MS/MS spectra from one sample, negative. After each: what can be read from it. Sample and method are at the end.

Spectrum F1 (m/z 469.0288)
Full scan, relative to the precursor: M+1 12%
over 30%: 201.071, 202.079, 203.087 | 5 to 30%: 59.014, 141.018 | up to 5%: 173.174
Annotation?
Probably not a sample metabolite as such: copper adduct ion, CuC15H20NO12-. tR 331 s. CE 40.

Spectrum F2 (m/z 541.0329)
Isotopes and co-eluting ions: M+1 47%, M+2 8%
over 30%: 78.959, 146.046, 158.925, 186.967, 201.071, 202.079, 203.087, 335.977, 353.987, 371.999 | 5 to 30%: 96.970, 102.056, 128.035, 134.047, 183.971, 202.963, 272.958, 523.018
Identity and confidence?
Low-mass fragments fit 146.046 C5H8NO4-, 102.056 C4H8NO2-. No confident formula. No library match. tR 320 s. CE 40.

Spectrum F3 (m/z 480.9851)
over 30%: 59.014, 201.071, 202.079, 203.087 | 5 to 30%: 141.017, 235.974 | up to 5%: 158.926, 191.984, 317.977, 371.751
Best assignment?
Probably not a sample metabolite as such: copper adduct ion, CuC16H17NO10Cl-. tR 328 s. CE 40.

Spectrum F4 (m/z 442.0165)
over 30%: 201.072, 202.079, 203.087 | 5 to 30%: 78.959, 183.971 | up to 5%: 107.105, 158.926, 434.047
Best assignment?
Probably not a sample metabolite as such: copper adduct ion, CuC14H19O12-. tR 319 s. CE 50.

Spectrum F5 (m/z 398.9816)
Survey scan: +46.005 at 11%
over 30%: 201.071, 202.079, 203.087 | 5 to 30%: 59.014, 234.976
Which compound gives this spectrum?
Probably not a sample metabolite as such: copper adduct ion, CuC12H16O9S-. tR 330 s. CE 40.

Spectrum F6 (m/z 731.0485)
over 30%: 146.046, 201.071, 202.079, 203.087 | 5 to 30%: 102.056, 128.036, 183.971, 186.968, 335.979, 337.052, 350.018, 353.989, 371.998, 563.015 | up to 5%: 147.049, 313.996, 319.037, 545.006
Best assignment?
Low-mass fragments fit 146.046 C5H8NO4-, 102.056 C4H8NO2-. No confident formula. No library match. tR 320 s. CE 40.

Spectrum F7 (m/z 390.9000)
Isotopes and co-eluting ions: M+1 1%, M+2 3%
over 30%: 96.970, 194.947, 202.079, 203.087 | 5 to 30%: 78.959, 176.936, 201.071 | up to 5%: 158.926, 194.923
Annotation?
Probably not a sample metabolite as such: salt cluster ion, C4H11O12P2K2-. tR 340 s. CE 40.

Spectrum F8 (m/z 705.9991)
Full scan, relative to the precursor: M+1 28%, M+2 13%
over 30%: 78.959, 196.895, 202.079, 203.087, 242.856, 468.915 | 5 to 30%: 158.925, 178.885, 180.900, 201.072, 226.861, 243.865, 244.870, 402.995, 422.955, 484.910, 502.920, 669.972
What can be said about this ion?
Mass differences fit C8H13NO5 to 502.920. No confident formula. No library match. tR 334 s. CE 40.

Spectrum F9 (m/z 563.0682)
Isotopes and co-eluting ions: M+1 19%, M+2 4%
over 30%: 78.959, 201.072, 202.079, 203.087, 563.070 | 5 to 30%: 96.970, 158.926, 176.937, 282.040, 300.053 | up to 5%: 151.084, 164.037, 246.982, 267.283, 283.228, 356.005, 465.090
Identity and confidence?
C16H25N2O16P2-; most likely C16H26N2O16P2 as [M-H]-. No structure assigned. tR 334 s. CE 40.
Annotated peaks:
563.070 C16H25N2O16P2- precursor
282.040 C15H8NO5-
96.970 H2O4P-
78.959 O3P-

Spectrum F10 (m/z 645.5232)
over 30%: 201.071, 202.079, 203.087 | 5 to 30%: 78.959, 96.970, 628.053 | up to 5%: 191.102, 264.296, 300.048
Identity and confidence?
Reads as multiply charged ion. Another ion of the same compound would help confirm this. The spectrum may be mixed. tR 335 s. CE 40.

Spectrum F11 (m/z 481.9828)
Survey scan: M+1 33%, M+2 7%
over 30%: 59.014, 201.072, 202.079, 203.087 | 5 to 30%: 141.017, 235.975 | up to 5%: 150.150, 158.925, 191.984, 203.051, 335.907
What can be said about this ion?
Probably not a sample metabolite as such: copper adduct ion, CuC15H17NO11S-. tR 336 s. CE 40.

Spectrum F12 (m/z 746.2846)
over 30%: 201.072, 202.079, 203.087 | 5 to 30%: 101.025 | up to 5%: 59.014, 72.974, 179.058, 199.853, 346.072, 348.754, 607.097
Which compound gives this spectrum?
Low-mass fragments fit 101.025 C4H5O3-. Candidate ion formulas, none certain: C37H48NO13S- 0.62. The first would be C37H49NO13S as [M-H]-. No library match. tR 337 s. CE 40.

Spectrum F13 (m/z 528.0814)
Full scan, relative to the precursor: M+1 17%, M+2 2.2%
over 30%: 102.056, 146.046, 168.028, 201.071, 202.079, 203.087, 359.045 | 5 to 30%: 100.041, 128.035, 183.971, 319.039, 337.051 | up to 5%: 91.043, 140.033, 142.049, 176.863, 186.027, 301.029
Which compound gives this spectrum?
Low-mass fragments fit 146.046 C5H8NO4-, 128.035 C5H6NO3-, 102.056 C4H8NO2-, 100.041 C4H6NO2-. No confident formula. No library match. tR 319 s. CE 40.

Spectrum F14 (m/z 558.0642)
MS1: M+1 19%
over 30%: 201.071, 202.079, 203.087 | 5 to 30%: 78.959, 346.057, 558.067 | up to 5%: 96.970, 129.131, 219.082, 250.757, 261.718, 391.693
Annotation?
Ion formula probably C15H22N5O14P2-. tR 333 s. CE 30.
Structure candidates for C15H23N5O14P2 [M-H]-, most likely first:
Adenosine 5'-diphosphoribose, Nc1ncnc2c1ncn2C1OC(COP(=O)(O)OP(=O)(O)OCC2OC(O)C(O)C2O)C(O)C1O (0.29)
1-(5-phospho-ribosyl)-5'-AMP, N=c1c2ncn(C3OC(COP(=O)(O)O)C(O)C3O)c2ncn1C1OC(COP(=O)(O)O)C(O)C1O (0.04)
other (0.67)
Annotated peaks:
558.067 C15H22N5O14P2- precursor
346.057 C8H18N3O8P2-
78.959 O3P-

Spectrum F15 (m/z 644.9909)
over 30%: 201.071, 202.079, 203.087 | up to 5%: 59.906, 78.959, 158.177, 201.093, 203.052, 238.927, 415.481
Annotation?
No confident formula. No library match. The spectrum may be mixed. tR 332 s. CE 40.

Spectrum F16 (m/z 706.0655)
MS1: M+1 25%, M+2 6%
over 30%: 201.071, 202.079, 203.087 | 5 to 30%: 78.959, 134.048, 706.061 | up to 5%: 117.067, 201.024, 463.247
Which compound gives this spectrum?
No confident formula. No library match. tR 318 s. CE 40.

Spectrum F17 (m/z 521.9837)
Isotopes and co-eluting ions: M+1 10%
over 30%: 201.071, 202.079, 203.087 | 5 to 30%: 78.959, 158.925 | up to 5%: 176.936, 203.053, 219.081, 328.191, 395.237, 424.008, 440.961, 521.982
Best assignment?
Ion formula C10H15N5O14P3-; adduct and structure open. tR 328 s. CE 40.

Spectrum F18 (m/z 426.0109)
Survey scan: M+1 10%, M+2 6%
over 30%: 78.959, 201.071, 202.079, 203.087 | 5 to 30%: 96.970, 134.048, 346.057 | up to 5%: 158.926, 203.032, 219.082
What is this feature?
Ion formula C10H13N5O10PS-; adduct and structure open. tR 340 s. CE 50.

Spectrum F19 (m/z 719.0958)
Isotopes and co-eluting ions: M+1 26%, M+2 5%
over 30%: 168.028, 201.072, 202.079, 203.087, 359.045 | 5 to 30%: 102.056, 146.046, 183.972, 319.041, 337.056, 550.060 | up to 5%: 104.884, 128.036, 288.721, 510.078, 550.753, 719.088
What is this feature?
Candidate ion formulas, none certain: C23H26F3N4O17S- 1.00. The first would be C23H27F3N4O17S as [M-H]-. If C23H26F3N4O17S-: main product ions: 146.046 C5H8NO4-, 102.056 C4H8NO2-. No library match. tR 320 s. CE 40.

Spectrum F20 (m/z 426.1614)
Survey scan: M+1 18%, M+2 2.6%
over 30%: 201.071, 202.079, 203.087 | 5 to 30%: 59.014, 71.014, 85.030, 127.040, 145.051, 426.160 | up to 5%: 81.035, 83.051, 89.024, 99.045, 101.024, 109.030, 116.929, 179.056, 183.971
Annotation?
Low-mass fragments fit 145.051 C6H9O4-, 127.040 C6H7O3-, 85.030 C4H5O2-, 71.014 C3H3O2-, 59.014 C2H3O2-. No confident formula. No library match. tR 322 s. CE 40.

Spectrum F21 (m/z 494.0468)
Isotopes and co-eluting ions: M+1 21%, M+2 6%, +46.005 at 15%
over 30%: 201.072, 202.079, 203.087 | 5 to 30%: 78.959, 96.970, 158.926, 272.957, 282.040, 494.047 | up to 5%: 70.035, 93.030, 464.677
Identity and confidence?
Probably not a sample metabolite as such: copper adduct ion, CuC16H24O12Na-. tR 335 s. CE 40.

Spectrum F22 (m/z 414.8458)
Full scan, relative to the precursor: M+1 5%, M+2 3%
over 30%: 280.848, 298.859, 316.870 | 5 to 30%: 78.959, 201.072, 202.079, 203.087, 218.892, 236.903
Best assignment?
Reads as inorganic or metal-containing ion. tR 340 s. CE 40.

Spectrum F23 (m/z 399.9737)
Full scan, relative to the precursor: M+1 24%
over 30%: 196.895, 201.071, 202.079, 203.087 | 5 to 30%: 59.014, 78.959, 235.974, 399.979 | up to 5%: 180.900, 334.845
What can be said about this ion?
Reads as inorganic or metal-containing ion. tR 335 s. CE 40.

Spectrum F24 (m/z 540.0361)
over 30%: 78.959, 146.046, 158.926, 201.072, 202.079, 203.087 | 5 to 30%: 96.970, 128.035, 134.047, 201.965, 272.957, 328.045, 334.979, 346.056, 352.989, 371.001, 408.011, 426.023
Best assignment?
Low-mass fragments fit 146.046 C5H8NO4-, 134.047 C5H4N5-, 128.035 C5H6NO3-. Often a marker: 134.047 (deprotonated adenine); isomers are possible. Candidate ion formulas, none certain: C15H20N5O11P2S- 0.08. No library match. The spectrum may be mixed. tR 320 s. CE 40.

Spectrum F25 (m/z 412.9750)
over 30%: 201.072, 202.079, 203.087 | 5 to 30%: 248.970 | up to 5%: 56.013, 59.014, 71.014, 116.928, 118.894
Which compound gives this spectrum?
Candidate ion formulas, none certain: C16H12ClO7P2- 0.11. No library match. tR 324 s. CE 40.

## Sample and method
MS platform: Thermo Orbitrap Exploris 120
Sample: run type: pooled QC; material: Colon; chromatography: HILIC; Atlantis Premier BEH Z-HILIC Column (2.1 × 100 mm, 1.7 μm)
Dataset: Metabolic Flux Analysis of Glycolysis and the Pentose Phosphate Pathway Using U-¹³C-Glucose Stable Isotope Tracing in WT type and TIGAR-knockout HIEC-6 cells
